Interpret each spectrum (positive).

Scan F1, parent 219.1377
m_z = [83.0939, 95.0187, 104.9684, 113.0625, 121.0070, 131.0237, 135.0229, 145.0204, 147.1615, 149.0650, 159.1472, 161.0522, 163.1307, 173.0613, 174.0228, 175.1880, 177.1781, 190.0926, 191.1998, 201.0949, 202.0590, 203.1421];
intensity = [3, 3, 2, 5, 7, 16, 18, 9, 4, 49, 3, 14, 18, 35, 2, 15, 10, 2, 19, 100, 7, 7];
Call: Ion formula C14H19O2+; adduct and structure open. A better scan would help confirm this. Much of the strong signal is not assigned to this ion. Eluted at 9.7 min.

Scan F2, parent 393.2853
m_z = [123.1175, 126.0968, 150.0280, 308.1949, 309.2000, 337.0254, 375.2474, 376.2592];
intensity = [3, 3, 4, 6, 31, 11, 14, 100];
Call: Tentative composition C21H37N4O3+. Eluted at 9.7 min.
Fragment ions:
- 376.2592 C21H34N3O3+ loss of NH3
Candidates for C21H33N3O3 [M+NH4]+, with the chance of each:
- 0.35 CC(C)(C)C(=O)Nc1cc(NC(=O)C(C)(C)C)cc(NC(=O)C(C)(C)C)c1
- 0.18 N-[3,5-bis(3-methylbutanoylamino)phenyl]-3-methylbutanamide, CC(C)CC(=O)Nc1cc(NC(=O)CC(C)C)cc(NC(=O)CC(C)C)c1
- 0.47 none of these

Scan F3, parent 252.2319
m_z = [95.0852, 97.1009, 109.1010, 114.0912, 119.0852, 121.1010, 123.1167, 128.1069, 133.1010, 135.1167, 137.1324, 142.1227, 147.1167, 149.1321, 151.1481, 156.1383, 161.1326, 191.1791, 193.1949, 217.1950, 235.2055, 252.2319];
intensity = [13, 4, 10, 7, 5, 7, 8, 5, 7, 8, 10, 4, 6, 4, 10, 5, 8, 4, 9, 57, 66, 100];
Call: Likely formula C16H29NO ([M+H]+, ion C16H30NO+). Class: Fatty Acyls. Eluted at 9.8 min.
Fragment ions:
- 252.2319 precursor
- 235.2055 C16H27O+ loss of NH3
- 217.1950 C16H25+ loss of H2O + NH3
- 193.1949 C14H25+ loss of C2H5NO
- 191.1791 C14H23+ loss of C2H7NO
- 156.1383 C9H18NO+ loss of C7H12
- 151.1481 C11H19+
- 149.1321 C11H17+
- 142.1227 C8H16NO+
- 137.1324 C10H17+
- 135.1167 C10H15+
- 133.1010 C10H13+
- 128.1069 C7H14NO+
- 123.1167 C9H15+
- 121.1010 C9H13+
- 119.0852 C9H11+
- 114.0912 C6H12NO+
- 109.1010 C8H13+
- 97.1009 C7H13+
- 95.0852 C7H11+

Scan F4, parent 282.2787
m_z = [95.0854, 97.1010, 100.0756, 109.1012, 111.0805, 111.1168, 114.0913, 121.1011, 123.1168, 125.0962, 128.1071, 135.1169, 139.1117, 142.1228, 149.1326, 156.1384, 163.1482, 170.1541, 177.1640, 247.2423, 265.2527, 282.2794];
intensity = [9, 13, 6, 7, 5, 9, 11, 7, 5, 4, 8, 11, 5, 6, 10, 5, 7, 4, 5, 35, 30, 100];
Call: A weak lead: FA 18:1 amide, C18H35NO, [M+H]+. Eluted at 9.8 min.
Fragment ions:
- 282.2794 precursor
- 265.2527 C18H33O+ loss of NH3
- 247.2423 C18H31+ loss of H2O + NH3
- 170.1541 C10H20NO+
- 156.1384 C9H18NO+
- 149.1326 C11H17+
- 142.1228 C8H16NO+
- 139.1117 C9H15O+
- 135.1169 C10H15+
- 128.1071 C7H14NO+
- 125.0962 C8H13O+
- 123.1168 C9H15+
- 121.1011 C9H13+
- 114.0913 C6H12NO+
- 111.1168 C8H15+
- 111.0805 C7H11O+
- 109.1012 C8H13+
- 100.0756 C5H10NO+
- 97.1010 C7H13+
- 95.0854 C7H11+

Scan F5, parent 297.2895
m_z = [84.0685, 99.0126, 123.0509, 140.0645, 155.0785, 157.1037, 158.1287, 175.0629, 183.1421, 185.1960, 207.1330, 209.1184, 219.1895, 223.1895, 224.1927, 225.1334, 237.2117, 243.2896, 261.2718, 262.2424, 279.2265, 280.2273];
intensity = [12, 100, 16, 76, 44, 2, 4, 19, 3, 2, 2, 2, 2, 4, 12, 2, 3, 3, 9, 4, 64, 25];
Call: Ion formula C18H37N2O+; adduct and structure open. A better scan would help confirm this. Much of the strong signal is not assigned to this ion. Eluted at 9.9 min.

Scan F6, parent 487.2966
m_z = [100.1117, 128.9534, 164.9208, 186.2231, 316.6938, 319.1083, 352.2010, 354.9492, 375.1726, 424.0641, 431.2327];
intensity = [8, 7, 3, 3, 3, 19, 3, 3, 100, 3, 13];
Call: [M+H]+ of C29H43O4P; best candidate, uncertain: CC(C)(C)c1cc2c(c(C(C)(C)C)c1)OP(=O)(O)Oc1c(cc(C(C)(C)C)cc1C(C)(C)C)C2. Class: Organic phosphoric acids and derivatives. Eluted at 9.9 min.
Fragment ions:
- 431.2327 C25H36O4P+ loss of C4H8
- 375.1726 C21H28O4P+
- 319.1083 C17H20O4P+
Candidates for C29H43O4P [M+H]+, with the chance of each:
- 0.51 CC(C)(C)c1cc2c(c(C(C)(C)C)c1)OP(=O)(O)Oc1c(cc(C(C)(C)C)cc1C(C)(C)C)C2
- 0.04 CC(C)(C)c1ccc2c(C(C)(C)C)c1Cc1c(C(C)(C)C)ccc(c1C(C)(C)C)OP(=O)(O)O2
- 0.04 COP1(=O)Oc2c(cc(C(C)(C)C)cc2C(C)(C)C)-c2cc(C(C)(C)C)cc(C(C)(C)C)c2O1
- 0.04 CC(C)(C)c1cc2c(c(C(C)(C)C)c1)Cc1c(cc(C(C)(C)C)cc1C(C)(C)C)OP(=O)(O)O2
- 0.37 none of these

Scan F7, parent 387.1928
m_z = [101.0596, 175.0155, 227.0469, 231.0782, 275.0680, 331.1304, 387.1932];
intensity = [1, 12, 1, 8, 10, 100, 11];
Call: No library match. Ranked ion formulas (unconfirmed): C19H32O6P+ (100% of fragment height). Top candidate: [M+H]+ of C19H31O6P. If C19H32O6P+: fragments: 331.1304 C15H24O6P+, 275.0680 C11H16O6P+, 231.0782 C10H16O4P+, 175.0155 C6H8O4P+. Precursor loses C4H8 to 331.1304. Eluted at 9.9 min.

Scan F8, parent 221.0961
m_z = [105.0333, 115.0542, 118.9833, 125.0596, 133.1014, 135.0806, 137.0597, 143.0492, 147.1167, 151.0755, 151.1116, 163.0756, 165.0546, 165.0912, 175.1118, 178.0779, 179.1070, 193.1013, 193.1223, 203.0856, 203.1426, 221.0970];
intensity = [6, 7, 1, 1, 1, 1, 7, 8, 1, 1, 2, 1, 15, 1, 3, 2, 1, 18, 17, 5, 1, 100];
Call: Likely formula C16H12O ([M+H]+, ion C16H13O+). A better scan would help confirm this. Eluted at 10.1 min.
Fragment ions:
- 221.0970 precursor
- 203.0856 C16H11+ loss of H2O
- 193.1013 C15H13+ loss of CO
- 143.0492 C10H7O+ loss of C6H6
- 115.0542 C9H7+
- 105.0333 C7H5O+
Candidates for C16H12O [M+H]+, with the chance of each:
- 0.42 2,5-diphenylfuran, c1ccc(-c2ccc(-c3ccccc3)o2)cc1
- 0.58 none of these

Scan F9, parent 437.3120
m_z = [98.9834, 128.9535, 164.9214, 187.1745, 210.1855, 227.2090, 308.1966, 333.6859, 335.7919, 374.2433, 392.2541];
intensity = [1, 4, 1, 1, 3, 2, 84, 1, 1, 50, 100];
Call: Tentative composition C23H41N4O4+. Eluted at 10.1 min.
Fragment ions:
- 392.2541 C21H34N3O4+ loss of C2H7N
- 374.2433 C21H32N3O3+ loss of C2H9NO
- 308.1966 C16H26N3O3+

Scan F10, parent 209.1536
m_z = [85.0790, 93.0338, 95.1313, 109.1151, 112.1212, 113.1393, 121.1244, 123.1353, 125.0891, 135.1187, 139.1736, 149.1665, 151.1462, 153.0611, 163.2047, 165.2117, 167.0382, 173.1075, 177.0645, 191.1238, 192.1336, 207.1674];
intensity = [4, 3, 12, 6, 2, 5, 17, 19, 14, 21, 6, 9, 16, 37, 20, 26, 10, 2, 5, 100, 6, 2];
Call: Tentative composition C13H21O2+. A better scan would help confirm this. Much of the strong signal is not assigned to this ion. Eluted at 10.2 min.

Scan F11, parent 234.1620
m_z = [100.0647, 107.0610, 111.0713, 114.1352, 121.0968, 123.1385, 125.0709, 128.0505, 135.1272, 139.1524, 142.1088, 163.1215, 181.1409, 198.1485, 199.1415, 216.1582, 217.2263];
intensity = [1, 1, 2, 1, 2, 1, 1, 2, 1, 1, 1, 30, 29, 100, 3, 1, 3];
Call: Tentative composition C12H25ClNO+. A better scan would help confirm this. Much of the strong signal is not assigned to this ion. Eluted at 10.3 min.

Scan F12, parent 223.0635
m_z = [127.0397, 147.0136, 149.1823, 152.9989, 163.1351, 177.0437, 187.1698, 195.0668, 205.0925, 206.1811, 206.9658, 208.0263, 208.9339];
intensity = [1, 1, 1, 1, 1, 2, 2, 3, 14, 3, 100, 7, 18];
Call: Reads as siloxane background ion. A better scan would help confirm this. Eluted at 10.4 min.

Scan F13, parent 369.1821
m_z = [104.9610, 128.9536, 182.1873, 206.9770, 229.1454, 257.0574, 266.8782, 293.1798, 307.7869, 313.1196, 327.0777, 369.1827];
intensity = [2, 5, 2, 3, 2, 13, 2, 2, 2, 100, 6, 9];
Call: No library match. Ranked ion formulas (unconfirmed): C19H30O5P+ (48% of fragment height). Precursor loses C4H8 to 313.1196. Eluted at 10.4 min.

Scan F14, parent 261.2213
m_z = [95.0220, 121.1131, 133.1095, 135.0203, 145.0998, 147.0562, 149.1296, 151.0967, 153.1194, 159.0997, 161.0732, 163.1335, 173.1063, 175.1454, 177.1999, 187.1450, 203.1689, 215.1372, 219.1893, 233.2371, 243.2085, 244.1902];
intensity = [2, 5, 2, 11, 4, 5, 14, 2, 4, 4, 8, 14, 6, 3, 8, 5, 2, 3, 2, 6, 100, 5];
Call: Tentative composition C18H29O+. A better scan would help confirm this. Eluted at 10.5 min.

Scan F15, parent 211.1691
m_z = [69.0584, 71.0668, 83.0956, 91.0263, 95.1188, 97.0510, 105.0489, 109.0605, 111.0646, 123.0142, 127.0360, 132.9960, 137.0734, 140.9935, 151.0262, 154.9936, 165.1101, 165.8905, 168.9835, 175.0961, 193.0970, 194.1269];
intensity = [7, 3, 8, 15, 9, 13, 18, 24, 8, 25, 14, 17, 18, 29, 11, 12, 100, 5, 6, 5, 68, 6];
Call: Ion formula C13H23O2+; adduct and structure open. A better scan would help confirm this. Much of the strong signal is not assigned to this ion. Eluted at 10.5 min.

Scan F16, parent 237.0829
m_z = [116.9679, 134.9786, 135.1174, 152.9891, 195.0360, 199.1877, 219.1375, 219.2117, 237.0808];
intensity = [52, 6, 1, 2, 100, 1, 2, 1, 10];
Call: Reads as calcium adduct ion (CaC8H21O3S+). Eluted at 10.5 min.

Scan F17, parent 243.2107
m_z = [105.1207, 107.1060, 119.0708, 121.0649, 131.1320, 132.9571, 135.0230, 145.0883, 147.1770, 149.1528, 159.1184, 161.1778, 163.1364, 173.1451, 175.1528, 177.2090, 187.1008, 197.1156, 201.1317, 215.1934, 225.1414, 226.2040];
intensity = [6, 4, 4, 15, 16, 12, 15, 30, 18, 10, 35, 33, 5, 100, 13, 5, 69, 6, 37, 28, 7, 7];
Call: Ion formula C18H27+; adduct and structure open. A better scan would help confirm this. Much of the strong signal is not assigned to this ion. Eluted at 10.6 min.

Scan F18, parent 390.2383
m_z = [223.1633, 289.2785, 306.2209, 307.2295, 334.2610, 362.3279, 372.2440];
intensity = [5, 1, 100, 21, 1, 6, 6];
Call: Ion formula C21H32N3O4+; adduct and structure open. A better scan would help confirm this. Eluted at 10.6 min.

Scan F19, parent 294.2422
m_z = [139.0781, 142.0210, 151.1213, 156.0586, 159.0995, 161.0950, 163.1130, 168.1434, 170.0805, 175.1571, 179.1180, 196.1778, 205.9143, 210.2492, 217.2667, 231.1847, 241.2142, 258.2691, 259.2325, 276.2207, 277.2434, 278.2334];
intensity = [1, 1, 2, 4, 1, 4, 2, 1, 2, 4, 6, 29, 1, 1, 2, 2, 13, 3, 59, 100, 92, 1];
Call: Tentative composition C18H32NO2+. Much of the strong signal is not assigned to this ion. Eluted at 10.7 min.

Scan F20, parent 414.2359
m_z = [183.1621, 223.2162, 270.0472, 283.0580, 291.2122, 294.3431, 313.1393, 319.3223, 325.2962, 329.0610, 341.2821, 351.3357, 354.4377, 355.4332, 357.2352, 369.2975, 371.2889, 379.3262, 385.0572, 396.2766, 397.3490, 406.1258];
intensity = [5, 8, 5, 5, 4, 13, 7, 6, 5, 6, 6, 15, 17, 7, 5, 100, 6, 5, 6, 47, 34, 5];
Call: Ion formula C21H33N3NaO4+; adduct and structure open. Another ion of the same compound would help confirm this. Eluted at 10.7 min.

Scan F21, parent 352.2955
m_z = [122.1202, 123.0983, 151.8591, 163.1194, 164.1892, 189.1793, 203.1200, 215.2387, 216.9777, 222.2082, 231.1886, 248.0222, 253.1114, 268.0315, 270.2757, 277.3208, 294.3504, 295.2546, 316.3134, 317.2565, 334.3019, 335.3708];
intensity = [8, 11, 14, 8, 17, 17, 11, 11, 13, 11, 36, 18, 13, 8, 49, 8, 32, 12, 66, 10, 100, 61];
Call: Tentative composition C20H38N3O2+. A better scan would help confirm this. Much of the strong signal is not assigned to this ion. Eluted at 10.8 min.

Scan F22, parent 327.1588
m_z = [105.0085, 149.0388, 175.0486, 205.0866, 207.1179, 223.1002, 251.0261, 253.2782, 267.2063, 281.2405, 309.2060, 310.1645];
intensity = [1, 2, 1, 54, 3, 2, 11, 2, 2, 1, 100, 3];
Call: Ion formula C20H23O4+; adduct and structure open. A better scan would help confirm this. Much of the strong signal is not assigned to this ion. Eluted at 10.8 min.

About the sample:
Species: Homo sapiens
MS platform: LTQ Orbitrap Velos
Study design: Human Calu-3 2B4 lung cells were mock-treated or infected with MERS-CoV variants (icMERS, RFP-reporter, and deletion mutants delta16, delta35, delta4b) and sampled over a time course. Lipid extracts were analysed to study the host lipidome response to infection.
Method: lipidomics, positive mode
Time: 7 hours
Material: Calu-3 2B4 cells
Treatment: MERS-CoV delta4b mutant infection
Study: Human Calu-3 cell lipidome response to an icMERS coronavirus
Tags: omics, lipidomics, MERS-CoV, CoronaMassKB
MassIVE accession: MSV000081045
